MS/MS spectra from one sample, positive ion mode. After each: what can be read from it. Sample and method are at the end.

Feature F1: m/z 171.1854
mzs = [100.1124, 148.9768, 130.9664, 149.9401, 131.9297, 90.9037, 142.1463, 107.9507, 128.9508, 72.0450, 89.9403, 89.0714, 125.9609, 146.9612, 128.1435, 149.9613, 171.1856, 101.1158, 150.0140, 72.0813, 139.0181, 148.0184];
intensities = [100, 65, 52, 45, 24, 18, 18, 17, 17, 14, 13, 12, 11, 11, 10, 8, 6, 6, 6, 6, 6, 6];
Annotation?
Ion C10H23N2+, likely [M+H]+ of C10H22N2; structure open. Much of the strong signal is not assigned to this ion. Elutes at 32 s.

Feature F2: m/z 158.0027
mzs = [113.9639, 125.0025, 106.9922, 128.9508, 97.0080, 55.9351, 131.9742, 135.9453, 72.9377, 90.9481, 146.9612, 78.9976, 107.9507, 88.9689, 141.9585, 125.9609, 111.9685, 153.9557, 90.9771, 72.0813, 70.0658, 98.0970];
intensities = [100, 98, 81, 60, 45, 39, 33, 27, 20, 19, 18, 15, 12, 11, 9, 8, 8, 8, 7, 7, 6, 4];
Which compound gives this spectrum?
Reads as inorganic or metal-containing ion. This scan alone may not settle the call. Elutes at 27 s.

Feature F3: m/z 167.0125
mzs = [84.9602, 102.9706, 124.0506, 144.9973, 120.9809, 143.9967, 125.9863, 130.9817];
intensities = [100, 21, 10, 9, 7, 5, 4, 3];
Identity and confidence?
Probably not a sample metabolite as such: calcium adduct ion, CaC5H7N2O2+. This scan alone may not settle the call. Elutes at 26 s.

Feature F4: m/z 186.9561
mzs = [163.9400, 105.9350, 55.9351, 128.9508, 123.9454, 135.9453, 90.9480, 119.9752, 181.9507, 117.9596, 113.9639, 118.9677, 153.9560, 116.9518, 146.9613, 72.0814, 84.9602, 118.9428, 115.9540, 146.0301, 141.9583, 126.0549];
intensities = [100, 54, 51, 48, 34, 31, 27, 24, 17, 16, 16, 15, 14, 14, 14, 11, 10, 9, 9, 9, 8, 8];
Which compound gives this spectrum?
Reads as inorganic or metal-containing ion. Elutes at 33 s.

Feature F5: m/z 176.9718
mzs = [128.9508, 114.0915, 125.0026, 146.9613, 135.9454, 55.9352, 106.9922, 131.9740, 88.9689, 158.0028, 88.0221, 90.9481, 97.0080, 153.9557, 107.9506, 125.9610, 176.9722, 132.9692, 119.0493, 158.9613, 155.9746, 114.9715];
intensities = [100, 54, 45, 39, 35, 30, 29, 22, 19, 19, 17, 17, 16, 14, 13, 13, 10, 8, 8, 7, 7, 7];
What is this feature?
Reads as inorganic or metal-containing ion. Elutes at 35 s.

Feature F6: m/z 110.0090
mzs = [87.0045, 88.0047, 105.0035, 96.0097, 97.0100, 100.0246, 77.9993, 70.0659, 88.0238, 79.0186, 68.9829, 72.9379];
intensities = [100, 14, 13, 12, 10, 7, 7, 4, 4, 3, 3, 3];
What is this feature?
Probably not a sample metabolite as such: magnesium adduct ion, MgC3H4NO2+. Elutes at 33 s.

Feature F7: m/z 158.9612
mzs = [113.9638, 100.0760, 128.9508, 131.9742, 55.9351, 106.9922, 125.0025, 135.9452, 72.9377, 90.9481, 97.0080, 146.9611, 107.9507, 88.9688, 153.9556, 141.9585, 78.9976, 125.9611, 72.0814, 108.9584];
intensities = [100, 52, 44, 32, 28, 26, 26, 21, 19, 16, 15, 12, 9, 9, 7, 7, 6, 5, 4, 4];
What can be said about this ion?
Reads as inorganic or metal-containing ion. Elutes at 33 s.

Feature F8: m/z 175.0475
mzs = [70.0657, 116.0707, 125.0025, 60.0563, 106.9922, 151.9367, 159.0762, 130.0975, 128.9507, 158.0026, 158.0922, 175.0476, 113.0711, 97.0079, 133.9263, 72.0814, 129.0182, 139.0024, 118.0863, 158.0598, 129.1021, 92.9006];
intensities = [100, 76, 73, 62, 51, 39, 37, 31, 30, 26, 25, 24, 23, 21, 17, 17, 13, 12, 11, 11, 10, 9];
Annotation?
Best ion formula, uncertain: C7H8N2NaO2+. This ion alone may not settle the call. Much of the strong signal is not assigned to this ion. Elutes at 24 s.

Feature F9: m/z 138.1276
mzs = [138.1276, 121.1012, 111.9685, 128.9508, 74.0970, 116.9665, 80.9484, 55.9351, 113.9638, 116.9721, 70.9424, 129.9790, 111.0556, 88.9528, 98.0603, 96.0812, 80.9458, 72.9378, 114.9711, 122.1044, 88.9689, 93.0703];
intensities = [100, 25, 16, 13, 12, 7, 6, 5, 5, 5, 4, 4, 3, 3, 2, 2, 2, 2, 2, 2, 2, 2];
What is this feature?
Composition C9H16N+; not identified further. Elutes at 32 s.

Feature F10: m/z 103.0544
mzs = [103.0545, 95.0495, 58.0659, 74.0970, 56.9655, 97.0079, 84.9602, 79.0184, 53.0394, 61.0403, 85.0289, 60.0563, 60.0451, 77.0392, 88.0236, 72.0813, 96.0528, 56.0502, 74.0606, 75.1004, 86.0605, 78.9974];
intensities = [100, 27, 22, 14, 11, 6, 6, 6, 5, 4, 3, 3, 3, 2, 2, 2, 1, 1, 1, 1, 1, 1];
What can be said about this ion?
Best ion formula, uncertain: C8H7+. The call may need more than this one scan. Elutes at 31 s.

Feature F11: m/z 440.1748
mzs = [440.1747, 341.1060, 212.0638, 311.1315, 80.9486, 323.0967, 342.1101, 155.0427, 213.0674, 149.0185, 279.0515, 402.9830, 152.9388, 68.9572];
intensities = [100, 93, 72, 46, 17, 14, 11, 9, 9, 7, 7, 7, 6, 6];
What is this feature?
Ion C16H27N5NaO8+, likely [M+Na]+ of C16H27N5O8; structure open. Elutes at 25 s.

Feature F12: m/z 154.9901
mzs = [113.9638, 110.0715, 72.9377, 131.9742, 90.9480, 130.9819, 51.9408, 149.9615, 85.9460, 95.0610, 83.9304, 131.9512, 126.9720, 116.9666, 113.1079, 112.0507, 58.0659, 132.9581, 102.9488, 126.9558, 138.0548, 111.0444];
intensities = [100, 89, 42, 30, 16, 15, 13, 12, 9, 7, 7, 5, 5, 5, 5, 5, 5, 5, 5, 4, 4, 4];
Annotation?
Reads as inorganic or metal-containing ion. Elutes at 28 s.

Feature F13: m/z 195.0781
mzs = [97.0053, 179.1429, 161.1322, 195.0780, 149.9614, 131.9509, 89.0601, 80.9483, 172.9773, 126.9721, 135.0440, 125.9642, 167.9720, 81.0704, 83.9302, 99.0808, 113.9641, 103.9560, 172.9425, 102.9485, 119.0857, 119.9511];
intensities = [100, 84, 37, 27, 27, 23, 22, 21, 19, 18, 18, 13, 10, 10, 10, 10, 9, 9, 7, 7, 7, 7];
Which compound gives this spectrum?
Small ions: 119.0857 C9H11+, 99.0808 C6H11O+, 89.0601 C4H9O2+, 81.0704 C6H9+. Often a marker: 89.0601 (polyethylene glycol unit); isomers are possible. Formula: undetermined. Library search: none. Elutes at 36 s.

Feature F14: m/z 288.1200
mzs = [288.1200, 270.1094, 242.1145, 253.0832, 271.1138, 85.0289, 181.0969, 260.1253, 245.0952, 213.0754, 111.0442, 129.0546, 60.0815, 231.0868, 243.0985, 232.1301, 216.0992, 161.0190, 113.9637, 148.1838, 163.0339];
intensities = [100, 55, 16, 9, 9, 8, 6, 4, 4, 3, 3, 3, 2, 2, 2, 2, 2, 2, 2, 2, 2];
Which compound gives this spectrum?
Precursor loses H2O to 270.1094, H2O + NH3 to 253.0832, CH2O2 to 242.1145. Small ions: 129.0546 C6H9O3+, 111.0442 C6H7O2+, 85.0289 C4H5O2+. Formula candidates: C9H23NO7P+ (score 0.32, explains 32%). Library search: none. Elutes at 29 s.

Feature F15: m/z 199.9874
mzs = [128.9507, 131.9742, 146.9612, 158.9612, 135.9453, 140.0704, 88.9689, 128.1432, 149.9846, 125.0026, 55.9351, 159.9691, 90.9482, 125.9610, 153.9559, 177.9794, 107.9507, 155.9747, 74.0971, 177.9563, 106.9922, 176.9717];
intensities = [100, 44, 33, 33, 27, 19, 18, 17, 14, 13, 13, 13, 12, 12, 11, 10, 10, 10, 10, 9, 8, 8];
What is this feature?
Reads as inorganic or metal-containing ion. Elutes at 32 s.

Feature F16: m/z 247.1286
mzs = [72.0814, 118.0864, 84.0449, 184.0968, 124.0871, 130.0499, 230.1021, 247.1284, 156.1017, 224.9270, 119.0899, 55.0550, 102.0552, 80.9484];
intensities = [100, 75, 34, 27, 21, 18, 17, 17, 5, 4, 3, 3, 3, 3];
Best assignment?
Tentatively gamma-glutamylvaline, CC(C)C(NC(=O)CCC(N)C(=O)O)C(=O)O (C10H18N2O5, [M+H]+). Class: Carboxylic acids and derivatives. Elutes at 28 s.
Fragment ions: 247.1284: C10H19N2O5+ precursor; 230.1021: C10H16NO5+ (NH3 lost); 184.0968: C9H14NO3+ (CH5NO2 lost); 156.1017: C8H14NO2+ (C2H5NO3 lost); 130.0499: C5H8NO3+; 118.0864: C5H12NO2+; 84.0449: C4H6NO+; 72.0814: C4H10N+
Possible structures for C10H18N2O5 [M+H]+ (probability): gamma-glutamylvaline, CC(C)C(NC(=O)CCC(N)C(=O)O)C(=O)O: 70%; 2-amino-5-[[(1S)-1-carboxybutyl]amino]-5-oxopentanoic acid, CCCC(NC(=O)CCC(N)C(=O)O)C(=O)O: 4%; something else: 26%

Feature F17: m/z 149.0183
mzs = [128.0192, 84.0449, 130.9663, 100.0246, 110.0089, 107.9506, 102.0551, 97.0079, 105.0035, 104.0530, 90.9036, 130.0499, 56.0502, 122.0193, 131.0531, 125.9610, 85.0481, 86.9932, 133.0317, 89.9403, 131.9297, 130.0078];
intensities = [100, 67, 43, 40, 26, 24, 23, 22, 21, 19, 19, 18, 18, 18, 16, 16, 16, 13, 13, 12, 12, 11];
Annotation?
Formula: undetermined. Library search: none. Elutes at 27 s.

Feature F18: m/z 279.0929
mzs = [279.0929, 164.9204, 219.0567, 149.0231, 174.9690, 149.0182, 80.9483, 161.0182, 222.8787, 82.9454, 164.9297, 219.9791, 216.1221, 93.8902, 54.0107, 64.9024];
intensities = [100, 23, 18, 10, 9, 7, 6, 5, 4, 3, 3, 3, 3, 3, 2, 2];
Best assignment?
Best ion formula, uncertain: C18H16OP+. This scan alone may not settle the call. Elutes at 24 s.

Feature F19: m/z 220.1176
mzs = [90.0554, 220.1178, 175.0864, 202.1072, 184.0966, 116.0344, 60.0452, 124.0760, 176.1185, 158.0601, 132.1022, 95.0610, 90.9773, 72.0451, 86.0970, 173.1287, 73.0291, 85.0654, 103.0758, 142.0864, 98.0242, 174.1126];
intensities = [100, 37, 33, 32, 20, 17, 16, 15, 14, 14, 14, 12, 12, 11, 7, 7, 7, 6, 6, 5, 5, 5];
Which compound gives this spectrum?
Likely pantothenic acid, CC(C)(CO)C(O)C(=O)NCCC(=O)O (C9H17NO5, [M+H]+). Class: Organooxygen compounds. Elutes at 33 s.
Fragment ions: 220.1178: C9H18NO5+ precursor; 202.1072: C9H16NO4+ (H2O lost); 184.0966: C9H14NO3+ (2 H2O lost); 174.1126: C8H16NO3+ (CH2O2 lost); 142.0864: C7H12NO2+ (C2H6O3 lost); 132.1022: C6H14NO2+ (C3H4O3 lost); 124.0760: C7H10NO+ (C2H8O4 lost); 116.0344: C4H6NO3+; 103.0758: C5H11O2+; 98.0242: C4H4NO2+; 90.0554: C3H8NO2+; 86.0970: C5H12N+; 85.0654: C5H9O+; 73.0291: C3H5O2+; 72.0451: C3H6NO+; 60.0452: C2H6NO+
Possible structures for C9H17NO5 [M+H]+ (probability): pantothenic acid, CC(C)(CO)C(O)C(=O)NCCC(=O)O: 85%; something else: 15%

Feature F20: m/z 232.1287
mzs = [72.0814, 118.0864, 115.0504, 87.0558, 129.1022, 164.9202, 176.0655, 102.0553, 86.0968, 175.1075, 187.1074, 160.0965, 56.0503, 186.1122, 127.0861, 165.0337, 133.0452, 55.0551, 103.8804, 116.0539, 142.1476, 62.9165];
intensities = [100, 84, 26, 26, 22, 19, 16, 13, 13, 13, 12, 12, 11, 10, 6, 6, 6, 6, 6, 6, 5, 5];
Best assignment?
[M+H]+ of C9H17N3O4; a weak lead is Gly-Gly-Val, CC(C)C(NC(=O)CNC(=O)CN)C(=O)O or something close to it. Class: Carboxylic acids and derivatives. Elutes at 24 s.
Fragment ions: 187.1074: C8H15N2O3+ (CH3NO lost); 175.1075: C7H15N2O3+ (C2H3NO lost); 160.0965: C7H14NO3+ (C2H4N2O lost); 129.1022: C6H13N2O+; 127.0861: C6H11N2O+; 118.0864: C5H12NO2+; 115.0504: C4H7N2O2+; 102.0553: C4H8NO2+; 87.0558: C3H7N2O+; 86.0968: C5H12N+; 72.0814: C4H10N+; 56.0503: C3H6N+; 55.0551: C4H7+
Possible structures for C9H17N3O4 [M+H]+ (probability): Gly-Gly-Val, CC(C)C(NC(=O)CNC(=O)CN)C(=O)O: 63%; 2-[[2-[(2-aminoacetyl)amino]acetyl]amino]pentanoic acid, CCCC(NC(=O)CNC(=O)CN)C(=O)O: 5%; something else: 32%

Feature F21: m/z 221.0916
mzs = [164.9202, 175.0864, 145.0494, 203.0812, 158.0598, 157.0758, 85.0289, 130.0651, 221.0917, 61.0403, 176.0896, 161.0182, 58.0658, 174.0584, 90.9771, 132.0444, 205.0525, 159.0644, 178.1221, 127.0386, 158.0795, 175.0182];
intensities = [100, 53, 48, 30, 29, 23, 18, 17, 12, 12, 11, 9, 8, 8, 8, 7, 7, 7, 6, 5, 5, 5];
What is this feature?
Ion C11H13N2O3+, likely [M+H]+ of C11H12N2O3; structure open. Elutes at 25 s.
Fragment ions: 221.0917: C11H13N2O3+ precursor; 203.0812: C11H11N2O2+ (H2O lost); 175.0864: C10H11N2O+ (CH2O2 lost); 158.0598: C10H8NO+ (CH5NO2 lost); 157.0758: C10H9N2+ (CH2O2 + H2O lost); 132.0444: C8H6NO+ (C3H7NO2 lost); 130.0651: C9H8N+ (C2H5NO3 lost); 127.0386: C6H7O3+ (C5H6N2 lost); 85.0289: C4H5O2+; 58.0658: C3H8N+
Possible structures for C11H12N2O3 [M+H]+ (probability): Oxindolylalanine, NC(CC1C(=O)Nc2ccccc21)C(=O)O: 27%; 2-amino-3-(3-hydroxyindol-3-yl)propanoic acid, NC(CC1(O)C=Nc2ccccc21)C(=O)O: 6%; O=CC1CC2(O)c3ccccc3NC2(O)N1: 5%; O=C(O)C1CC2(O)c3ccccc3NC2N1: 4%; something else: 58%

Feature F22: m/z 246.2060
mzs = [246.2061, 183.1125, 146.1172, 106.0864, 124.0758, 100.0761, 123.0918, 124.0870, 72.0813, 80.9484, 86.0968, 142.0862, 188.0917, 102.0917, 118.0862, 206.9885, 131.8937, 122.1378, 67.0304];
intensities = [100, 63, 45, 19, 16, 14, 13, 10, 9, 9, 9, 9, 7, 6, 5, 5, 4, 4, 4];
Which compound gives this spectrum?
Best ion formula, uncertain: C13H28NO3+. Elutes at 25 s.
Fragment ions: 246.2061: C13H28NO3+ precursor; 146.1172: C7H16NO2+; 124.0758: C7H10NO+; 118.0862: C5H12NO2+; 106.0864: C4H12NO2+; 102.0917: C5H12NO+; 100.0761: C5H10NO+; 86.0968: C5H12N+; 72.0813: C4H10N+

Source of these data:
Source: Homo sapiens
MS platform: Q Exactive
Material: blood plasma
Dataset: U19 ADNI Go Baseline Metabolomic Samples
